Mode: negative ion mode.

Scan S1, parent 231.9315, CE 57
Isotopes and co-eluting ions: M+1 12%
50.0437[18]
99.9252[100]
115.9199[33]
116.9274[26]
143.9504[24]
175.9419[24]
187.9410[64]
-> Likely inorganic or metal-containing ion. Estimated probability 0.80. It comes off at 1.2 min.

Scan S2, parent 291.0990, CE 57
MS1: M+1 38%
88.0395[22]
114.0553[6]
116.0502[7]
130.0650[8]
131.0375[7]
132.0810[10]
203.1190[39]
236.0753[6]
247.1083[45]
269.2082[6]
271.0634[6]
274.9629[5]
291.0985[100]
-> Neutral losses: CO2 to 247.1083. Formula: undetermined. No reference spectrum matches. It comes off at 1.2 min.

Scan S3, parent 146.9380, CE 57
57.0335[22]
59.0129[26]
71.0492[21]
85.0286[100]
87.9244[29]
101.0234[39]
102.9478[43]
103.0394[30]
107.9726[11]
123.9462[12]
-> Neutral losses: CO2 to 102.9478. Formula: undetermined. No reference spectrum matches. The spectrum may be mixed. It comes off at 1.2 min.

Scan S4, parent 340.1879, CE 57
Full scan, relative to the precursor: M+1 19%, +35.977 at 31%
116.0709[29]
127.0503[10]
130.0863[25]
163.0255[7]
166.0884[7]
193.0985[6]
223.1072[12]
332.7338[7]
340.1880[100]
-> Ion C16H26N3O5-, likely [M-H]- of C16H27N3O5; structure open. Estimated probability 0.84. It comes off at 1.2 min.
Peak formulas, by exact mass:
- 116.0709 C5H10NO2-
- 127.0503 C5H7N2O2-
- 130.0863 C6H12NO2-
- 163.0255 C8H5NO3-•
- 223.1072 C11H15N2O3-
- 340.1880 precursor

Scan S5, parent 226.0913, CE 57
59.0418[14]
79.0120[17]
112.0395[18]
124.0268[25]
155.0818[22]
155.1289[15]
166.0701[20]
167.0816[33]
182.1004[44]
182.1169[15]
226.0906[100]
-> Best ion formula, uncertain: C7H16NO7-. A better scan would help confirm this. The spectrum may be mixed. It comes off at 1.2 min.

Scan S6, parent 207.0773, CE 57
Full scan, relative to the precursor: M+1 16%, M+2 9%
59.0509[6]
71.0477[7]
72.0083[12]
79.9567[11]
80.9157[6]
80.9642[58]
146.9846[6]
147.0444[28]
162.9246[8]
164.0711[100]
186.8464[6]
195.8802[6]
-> [M-H]- of C10H12N2O3, probably N-carbamoylphenylalanine, NC(=O)NC(Cc1ccccc1)C(=O)O. Estimated probability 0.75. It comes off at 1.2 min.
Structure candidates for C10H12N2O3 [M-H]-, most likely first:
- N-carbamoylphenylalanine, NC(=O)NC(Cc1ccccc1)C(=O)O (0.75)
- not listed (0.25)
Peak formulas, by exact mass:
- 59.0509 C3H7O-
- 72.0083 C2H2NO2-
- 147.0444 C9H7O2- (*C(Cc1ccccc1)C(=O)O)
- 164.0711 C9H10NO2- loss of HNCO

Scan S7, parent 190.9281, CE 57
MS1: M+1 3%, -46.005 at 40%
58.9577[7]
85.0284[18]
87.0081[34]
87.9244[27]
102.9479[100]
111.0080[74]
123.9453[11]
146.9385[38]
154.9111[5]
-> Likely inorganic or metal-containing ion. Estimated probability 0.80. It comes off at 1.2 min.

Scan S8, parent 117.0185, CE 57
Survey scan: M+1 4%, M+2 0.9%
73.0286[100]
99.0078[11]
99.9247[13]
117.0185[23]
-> [M-H]- of C4H6O4, probably Succinic acid, O=C(O)CCC(=O)O. Estimated probability 0.74. It comes off at 1.2 min.
Structure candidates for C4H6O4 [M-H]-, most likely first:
- Succinic acid, O=C(O)CCC(=O)O (0.74)
- not listed (0.26)
Peak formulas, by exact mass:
- 73.0286 C3H5O2- loss of CO2
- 99.0078 C4H3O3- loss of H2O
- 117.0185 precursor

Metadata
Mass spectrometer: Thermo Q Exactive HF hybrid Orbitrap
Study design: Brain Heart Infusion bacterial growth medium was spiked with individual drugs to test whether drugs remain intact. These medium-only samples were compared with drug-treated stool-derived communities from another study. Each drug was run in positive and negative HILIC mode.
Run type: pooled QC
This injection: factor: Pool; material: Media; sample source: bacterial growth media
Title: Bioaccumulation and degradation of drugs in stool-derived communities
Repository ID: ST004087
